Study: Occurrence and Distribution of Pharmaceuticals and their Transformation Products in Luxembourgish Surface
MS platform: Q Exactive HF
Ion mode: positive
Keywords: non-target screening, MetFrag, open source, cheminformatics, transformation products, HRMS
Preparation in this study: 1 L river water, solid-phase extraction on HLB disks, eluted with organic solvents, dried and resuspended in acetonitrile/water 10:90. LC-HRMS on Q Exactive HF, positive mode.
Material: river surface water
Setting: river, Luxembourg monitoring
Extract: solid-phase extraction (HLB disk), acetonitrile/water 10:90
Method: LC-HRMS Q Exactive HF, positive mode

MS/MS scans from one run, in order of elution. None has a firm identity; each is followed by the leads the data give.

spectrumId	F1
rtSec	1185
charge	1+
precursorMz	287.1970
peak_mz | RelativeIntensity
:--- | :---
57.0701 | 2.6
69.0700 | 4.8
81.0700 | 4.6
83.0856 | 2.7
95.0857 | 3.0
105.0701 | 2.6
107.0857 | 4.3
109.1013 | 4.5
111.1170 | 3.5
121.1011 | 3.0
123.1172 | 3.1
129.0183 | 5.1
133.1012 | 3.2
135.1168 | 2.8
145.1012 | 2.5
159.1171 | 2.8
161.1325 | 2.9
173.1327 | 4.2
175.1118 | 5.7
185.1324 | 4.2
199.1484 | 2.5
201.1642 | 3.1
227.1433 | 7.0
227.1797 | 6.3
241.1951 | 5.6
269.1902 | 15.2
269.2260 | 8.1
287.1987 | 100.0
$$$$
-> The ion is C17H28NaO2+. This ion alone may not settle the call. (p = 0.91).
Assigned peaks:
  m/z 57.0701 C4H9+
  m/z 69.0700 C5H9+
  m/z 81.0700 C6H9+
  m/z 83.0856 C6H11+
  m/z 95.0857 C7H11+
  m/z 105.0701 C8H9+
  m/z 107.0857 C8H11+
  m/z 109.1013 C8H13+
  m/z 111.1170 C8H15+
  m/z 121.1011 C9H13+
  m/z 123.1172 C9H15+
  m/z 133.1012 C10H13+
  m/z 135.1168 C10H15+
  m/z 145.1012 C11H13+
  m/z 159.1171 C12H15+
  m/z 161.1325 C12H17+
  m/z 173.1327 C13H17+
  m/z 175.1118 C12H15O+
  m/z 185.1324 C14H17+
  m/z 199.1484 C15H19+ (C2H9NaO2 lost)
  m/z 201.1642 C15H21+ (C2H7NaO2 lost)
  m/z 227.1797 C17H23+ (H5NaO2 lost)
  m/z 287.1987 precursor

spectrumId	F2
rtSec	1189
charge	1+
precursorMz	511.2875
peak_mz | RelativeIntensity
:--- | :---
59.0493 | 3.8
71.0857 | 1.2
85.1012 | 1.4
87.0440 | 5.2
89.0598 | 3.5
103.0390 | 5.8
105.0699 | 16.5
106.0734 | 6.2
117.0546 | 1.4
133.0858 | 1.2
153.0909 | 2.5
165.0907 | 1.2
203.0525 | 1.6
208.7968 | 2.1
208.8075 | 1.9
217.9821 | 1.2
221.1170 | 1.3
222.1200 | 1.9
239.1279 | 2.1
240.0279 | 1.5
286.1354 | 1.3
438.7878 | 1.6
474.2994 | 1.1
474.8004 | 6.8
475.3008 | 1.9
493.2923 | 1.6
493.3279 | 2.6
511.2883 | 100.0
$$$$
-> Fragments with one fitting formula: 117.0546 C5H9O3+, 105.0699 C8H9+, 103.0390 C4H7O3+, 89.0598 C4H9O2+, 87.0440 C4H7O2+, 85.1012 C6H13+, 71.0857 C5H11+, 59.0493 C3H7O+.

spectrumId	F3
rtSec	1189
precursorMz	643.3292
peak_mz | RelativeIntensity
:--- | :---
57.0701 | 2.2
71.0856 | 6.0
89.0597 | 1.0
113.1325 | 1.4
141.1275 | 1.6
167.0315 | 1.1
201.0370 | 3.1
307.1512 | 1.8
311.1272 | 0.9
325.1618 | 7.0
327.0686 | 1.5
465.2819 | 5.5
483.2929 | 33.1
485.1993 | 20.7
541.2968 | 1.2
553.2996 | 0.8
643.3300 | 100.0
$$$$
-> Fragments with one fitting formula: 71.0856 C5H11+, 57.0701 C4H9+.

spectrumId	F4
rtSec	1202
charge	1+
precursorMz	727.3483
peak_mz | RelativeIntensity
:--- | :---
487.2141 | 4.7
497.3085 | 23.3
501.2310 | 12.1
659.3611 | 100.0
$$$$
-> Ranked ion formulas (unconfirmed): C34H56NaO15+ (96% of fragment height).

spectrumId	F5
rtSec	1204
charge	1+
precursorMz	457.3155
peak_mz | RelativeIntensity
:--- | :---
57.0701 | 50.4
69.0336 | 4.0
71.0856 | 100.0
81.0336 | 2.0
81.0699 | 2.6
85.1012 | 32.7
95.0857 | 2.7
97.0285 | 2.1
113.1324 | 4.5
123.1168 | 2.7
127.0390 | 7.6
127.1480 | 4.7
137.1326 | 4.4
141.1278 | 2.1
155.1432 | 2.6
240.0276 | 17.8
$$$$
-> Ranked ion formulas (unconfirmed): C25H45O7+ (100% of fragment height). If right, neutral C25H44O7, [M+H]+. If C25H45O7+: fragments: 137.1326 C10H17+, 127.1480 C9H19+, 127.0390 C6H7O3+, 113.1324 C8H17+, 85.1012 C6H13+, 71.0856 C5H11+, 57.0701 C4H9+.

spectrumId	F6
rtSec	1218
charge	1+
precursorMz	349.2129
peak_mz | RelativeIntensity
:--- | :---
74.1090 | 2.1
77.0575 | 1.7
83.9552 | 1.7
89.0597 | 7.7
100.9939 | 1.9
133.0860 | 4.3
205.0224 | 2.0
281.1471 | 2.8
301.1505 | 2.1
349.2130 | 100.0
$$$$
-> Ion formula probably C19H29N2O4+.

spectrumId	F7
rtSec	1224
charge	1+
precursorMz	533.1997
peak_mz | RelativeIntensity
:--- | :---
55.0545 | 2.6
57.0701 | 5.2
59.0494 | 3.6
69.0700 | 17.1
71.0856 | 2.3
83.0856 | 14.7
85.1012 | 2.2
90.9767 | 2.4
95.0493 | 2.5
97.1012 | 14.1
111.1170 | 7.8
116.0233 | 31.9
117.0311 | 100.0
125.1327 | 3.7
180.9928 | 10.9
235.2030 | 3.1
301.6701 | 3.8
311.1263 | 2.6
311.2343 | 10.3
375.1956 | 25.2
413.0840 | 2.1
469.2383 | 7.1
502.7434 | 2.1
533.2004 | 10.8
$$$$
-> C26H38NaO6S2+; most likely C26H38O6S2 as [M+Na]+. No structure assigned. (p = 0.81).
Assigned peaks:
  m/z 57.0701 C4H9+
  m/z 69.0700 C5H9+
  m/z 83.0856 C6H11+
  m/z 97.1012 C7H13+
  m/z 111.1170 C8H15+
  m/z 116.0233 C6H5NaO+•
  m/z 117.0311 C6H6NaO+
  m/z 180.9928 C6H6NaO3S+
  m/z 311.2343 C20H32NaO+
  m/z 469.2383 C26H38NaO4S+ (O2S lost)
  m/z 533.2004 precursor
Candidates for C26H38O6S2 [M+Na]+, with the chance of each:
  CCCCCCCCCCCCCC(S(=O)(=O)Oc1ccccc1)S(=O)(=O)Oc1ccccc1 (in silico) 0.14
  none of these 0.86

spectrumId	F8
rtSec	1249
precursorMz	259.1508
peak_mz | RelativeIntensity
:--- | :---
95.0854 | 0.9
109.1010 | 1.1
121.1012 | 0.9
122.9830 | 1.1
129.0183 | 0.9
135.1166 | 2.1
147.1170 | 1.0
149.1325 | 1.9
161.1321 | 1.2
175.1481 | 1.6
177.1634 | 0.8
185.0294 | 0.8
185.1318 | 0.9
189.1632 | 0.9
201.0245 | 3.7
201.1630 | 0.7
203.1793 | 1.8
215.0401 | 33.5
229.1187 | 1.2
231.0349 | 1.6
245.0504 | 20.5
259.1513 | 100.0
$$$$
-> Fragments with one fitting formula: 149.1325 C11H17+, 135.1166 C10H15+.

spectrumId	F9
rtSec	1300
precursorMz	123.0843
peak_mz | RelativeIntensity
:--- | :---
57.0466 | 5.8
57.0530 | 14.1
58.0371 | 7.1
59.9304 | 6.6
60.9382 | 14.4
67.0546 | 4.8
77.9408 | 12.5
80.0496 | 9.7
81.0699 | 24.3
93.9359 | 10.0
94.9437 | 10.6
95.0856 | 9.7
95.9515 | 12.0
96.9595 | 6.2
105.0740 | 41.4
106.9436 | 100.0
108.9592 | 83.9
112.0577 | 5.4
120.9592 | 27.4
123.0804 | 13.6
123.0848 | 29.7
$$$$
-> Likely inorganic or metal-containing ion. (p = 0.80)

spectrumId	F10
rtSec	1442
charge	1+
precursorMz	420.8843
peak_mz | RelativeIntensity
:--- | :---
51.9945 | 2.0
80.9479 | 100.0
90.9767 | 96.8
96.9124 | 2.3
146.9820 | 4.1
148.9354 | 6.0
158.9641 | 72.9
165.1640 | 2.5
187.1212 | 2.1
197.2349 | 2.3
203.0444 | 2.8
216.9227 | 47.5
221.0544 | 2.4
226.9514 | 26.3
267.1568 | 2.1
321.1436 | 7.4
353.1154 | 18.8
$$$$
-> Likely inorganic or metal-containing ion. (p = 0.80)

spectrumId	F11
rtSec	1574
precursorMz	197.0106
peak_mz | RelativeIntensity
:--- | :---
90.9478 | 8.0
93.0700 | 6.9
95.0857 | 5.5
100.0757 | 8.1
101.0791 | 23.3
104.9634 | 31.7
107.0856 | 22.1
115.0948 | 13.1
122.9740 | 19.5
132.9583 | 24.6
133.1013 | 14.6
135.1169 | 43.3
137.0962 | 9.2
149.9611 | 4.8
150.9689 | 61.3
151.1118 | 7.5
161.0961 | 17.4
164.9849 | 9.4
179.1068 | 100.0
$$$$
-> Losses from the precursor: C2H6O to 150.9689.

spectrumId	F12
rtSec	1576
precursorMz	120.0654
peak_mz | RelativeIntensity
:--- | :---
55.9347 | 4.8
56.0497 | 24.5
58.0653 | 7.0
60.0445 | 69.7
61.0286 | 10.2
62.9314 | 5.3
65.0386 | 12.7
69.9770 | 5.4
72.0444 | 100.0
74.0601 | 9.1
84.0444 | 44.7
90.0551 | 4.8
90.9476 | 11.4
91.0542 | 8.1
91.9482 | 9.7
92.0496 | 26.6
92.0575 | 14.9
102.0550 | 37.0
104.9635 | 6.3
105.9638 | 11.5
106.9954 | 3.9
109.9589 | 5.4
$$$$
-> Losses from the precursor: H2O to 102.0550, 2 H2O to 84.0444, C2H4O2 to 60.0445, CH2O2 + H2O to 56.0497. Ranked ion formulas (unconfirmed): C4H10NO3+ (58% of fragment height). If right, neutral C4H9NO3, [M+H]+. If C4H10NO3+: peaks explained: 102.0550 C4H8NO2+, 90.0551 C3H8NO2+, 84.0444 C4H6NO+, 74.0601 C3H8NO+, 72.0444 C3H6NO+, 61.0286 C2H5O2+, 60.0445 C2H6NO+, 58.0653 C3H8N+, 56.0497 C3H6N+.

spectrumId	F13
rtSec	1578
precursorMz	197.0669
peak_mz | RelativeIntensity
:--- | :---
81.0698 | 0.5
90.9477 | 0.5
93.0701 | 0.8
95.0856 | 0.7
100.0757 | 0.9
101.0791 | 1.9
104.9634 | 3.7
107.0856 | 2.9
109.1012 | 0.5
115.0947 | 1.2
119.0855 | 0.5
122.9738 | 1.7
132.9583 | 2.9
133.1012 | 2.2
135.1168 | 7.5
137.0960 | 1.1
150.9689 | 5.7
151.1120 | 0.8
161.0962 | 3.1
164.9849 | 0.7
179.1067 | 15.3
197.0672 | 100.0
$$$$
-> Fragments with one fitting formula: 93.0701 C7H9+.

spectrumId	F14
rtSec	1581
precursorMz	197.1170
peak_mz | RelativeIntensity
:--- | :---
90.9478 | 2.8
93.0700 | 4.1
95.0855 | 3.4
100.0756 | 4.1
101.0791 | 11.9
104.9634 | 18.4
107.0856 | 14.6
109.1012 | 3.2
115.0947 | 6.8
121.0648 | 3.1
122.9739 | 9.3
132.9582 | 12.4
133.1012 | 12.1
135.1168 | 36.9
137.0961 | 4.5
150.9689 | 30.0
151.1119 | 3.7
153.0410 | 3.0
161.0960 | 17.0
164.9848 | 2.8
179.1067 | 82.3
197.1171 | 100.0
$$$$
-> [M+H]+ of C11H16O3, probably Loliolide, CC1(C)CC(O)CC2(C)OC(=O)C=C12. (p = 0.80).
Assigned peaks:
  m/z 93.0700 C7H9+
  m/z 95.0855 C7H11+
  m/z 107.0856 C8H11+ (C3H6O3 lost)
  m/z 133.1012 C10H13+ (CH2O2 + H2O lost)
  m/z 135.1168 C10H15+ (CH2O3 lost)
  m/z 137.0961 C9H13O+ (C2H4O2 lost)
  m/z 151.1119 C10H15O+ (CH2O2 lost)
  m/z 161.0960 C11H13O+ (2 H2O lost)
  m/z 179.1067 C11H15O2+ (H2O lost)
  m/z 197.1171 precursor
Candidates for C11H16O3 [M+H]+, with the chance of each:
  Loliolide, CC1(C)CC(O)CC2(C)OC(=O)C=C12 0.80
  none of these 0.20

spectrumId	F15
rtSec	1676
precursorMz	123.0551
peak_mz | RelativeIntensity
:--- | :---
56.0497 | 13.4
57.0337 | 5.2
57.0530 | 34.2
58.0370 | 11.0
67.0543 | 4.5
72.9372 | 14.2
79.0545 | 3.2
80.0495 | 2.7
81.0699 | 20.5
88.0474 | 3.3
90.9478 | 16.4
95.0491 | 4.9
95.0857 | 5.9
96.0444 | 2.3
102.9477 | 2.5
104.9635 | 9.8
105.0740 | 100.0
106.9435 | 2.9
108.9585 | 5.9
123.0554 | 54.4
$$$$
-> Ion formula probably C6H7N2O+. The call may need more than this one scan. Some main peaks are unassigned, so the spectrum may be mixed.

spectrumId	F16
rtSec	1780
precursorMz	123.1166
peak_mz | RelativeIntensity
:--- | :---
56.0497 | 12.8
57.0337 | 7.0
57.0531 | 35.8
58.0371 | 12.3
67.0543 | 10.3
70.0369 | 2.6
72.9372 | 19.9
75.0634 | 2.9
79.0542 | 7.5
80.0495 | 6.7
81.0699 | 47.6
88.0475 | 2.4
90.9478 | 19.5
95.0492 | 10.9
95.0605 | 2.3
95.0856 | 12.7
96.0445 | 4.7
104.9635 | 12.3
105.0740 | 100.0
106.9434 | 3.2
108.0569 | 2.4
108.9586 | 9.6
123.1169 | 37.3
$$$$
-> Ion formula probably C9H15+. May be an in-source fragment.

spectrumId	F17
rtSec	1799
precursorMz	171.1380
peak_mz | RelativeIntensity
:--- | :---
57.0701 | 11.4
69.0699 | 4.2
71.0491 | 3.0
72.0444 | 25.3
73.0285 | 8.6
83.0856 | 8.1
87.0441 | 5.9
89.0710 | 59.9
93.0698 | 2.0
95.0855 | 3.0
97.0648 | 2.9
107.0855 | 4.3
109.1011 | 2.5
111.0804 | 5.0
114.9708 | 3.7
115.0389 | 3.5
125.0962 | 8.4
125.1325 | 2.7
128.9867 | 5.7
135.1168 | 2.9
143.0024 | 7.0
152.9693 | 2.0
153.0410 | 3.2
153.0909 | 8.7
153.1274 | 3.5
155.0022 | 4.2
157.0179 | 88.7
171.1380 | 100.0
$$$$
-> C10H19O2+; most likely C10H18O2 as [M+H]+. No structure assigned.
